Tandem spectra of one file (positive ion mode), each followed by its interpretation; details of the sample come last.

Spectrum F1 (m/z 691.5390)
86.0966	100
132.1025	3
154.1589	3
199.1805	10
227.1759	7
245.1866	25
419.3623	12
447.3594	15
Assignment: Best ion formula, uncertain: C39H71N4O6+. Confidence 0.76. tR 351 s.
Annotated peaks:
86.0966 C5H12N+
199.1805 C11H23N2O+
227.1759 C12H23N2O2+
245.1866 C12H25N2O3+
419.3623 C26H47N2O2+
447.3594 C27H47N2O3+

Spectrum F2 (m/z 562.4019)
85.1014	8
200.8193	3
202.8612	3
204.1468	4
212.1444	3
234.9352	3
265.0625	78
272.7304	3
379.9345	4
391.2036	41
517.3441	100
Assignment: Mass differences fit C2H7N to 517.3441. Small ions: 85.1014 C6H13+. Formula: undetermined. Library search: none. tR 378 s.

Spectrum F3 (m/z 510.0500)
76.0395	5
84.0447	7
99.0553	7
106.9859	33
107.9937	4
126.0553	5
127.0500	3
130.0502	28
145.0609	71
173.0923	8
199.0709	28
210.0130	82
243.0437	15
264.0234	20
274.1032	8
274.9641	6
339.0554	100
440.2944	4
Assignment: Small ions: 173.0923 C7H13N2O3+, 145.0609 C5H9N2O3+, 130.0502 C5H8NO3+, 99.0553 C4H7N2O+, 84.0447 C4H6NO+. Formula: undetermined. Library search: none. tR 174 s.

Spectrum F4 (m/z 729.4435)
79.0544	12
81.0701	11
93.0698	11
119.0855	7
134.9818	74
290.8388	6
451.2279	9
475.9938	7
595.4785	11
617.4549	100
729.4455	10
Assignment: Best ion formula, uncertain: C40H67NaO8P+. Another ion of the same compound would help confirm this. tR 394 s.

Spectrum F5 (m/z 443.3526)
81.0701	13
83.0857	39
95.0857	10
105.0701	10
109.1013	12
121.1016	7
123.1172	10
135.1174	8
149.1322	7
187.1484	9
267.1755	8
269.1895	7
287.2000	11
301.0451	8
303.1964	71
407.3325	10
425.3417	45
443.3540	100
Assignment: Ion formula C29H47O3+; adduct and structure open. A better scan would help confirm this. Confidence 0.98. tR 342 s.
Annotated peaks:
81.0701 C6H9+
83.0857 C6H11+
95.0857 C7H11+
105.0701 C8H9+
109.1013 C8H13+
121.1016 C9H13+
123.1172 C9H15+
135.1174 C10H15+
149.1322 C11H17+
187.1484 C14H19+
269.1895 C19H25O+
287.2000 C19H27O2+
303.1964 C19H27O3+
407.3325 C29H43O+ loss of 2 H2O
425.3417 C29H45O2+ loss of H2O
443.3540 precursor

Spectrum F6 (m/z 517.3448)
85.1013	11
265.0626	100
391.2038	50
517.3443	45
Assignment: Best ion formula, uncertain: C31H50O4P+. Likely class: Organic phosphoric acids and derivatives. Confidence 0.88. tR 378 s.
Annotated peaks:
85.1013 C6H13+
265.0626 C13H14O4P+
391.2038 C22H32O4P+
517.3443 precursor

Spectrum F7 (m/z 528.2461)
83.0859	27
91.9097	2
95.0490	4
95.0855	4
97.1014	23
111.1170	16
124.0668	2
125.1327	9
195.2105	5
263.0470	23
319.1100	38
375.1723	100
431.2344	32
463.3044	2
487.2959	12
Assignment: Small ions: 125.1327 C9H17+, 111.1170 C8H15+, 97.1014 C7H13+, 83.0859 C6H11+. Formula: undetermined. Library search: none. tR 337 s.

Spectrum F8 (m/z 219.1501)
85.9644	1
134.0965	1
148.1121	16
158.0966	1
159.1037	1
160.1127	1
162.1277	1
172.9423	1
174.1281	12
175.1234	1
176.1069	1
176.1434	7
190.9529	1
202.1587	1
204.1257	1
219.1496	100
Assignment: Likely formula C13H18N2O ([M+H]+, ion C13H19N2O+). Confidence 0.72. tR 148 s.
Annotated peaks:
134.0965 C9H12N+ loss of C4H7NO
148.1121 C10H14N+ loss of C3H5NO
158.0966 C11H12N+ loss of C2H7NO
160.1127 C11H14N+ loss of C2H5NO
162.1277 C11H16N+ loss of C2H3NO
174.1281 C12H16N+ loss of CH3NO
175.1234 C11H15N2+ loss of C2H4O
176.1069 C11H14NO+ loss of C2H5N
176.1434 C12H18N+ loss of HNCO
219.1496 precursor

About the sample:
Species: Cucumis melo
Acquired on: Q Exactive
Material: root
Treatment: Pseudomonas 1606
Data set: bacterized plants
Tags: Bacterized plants
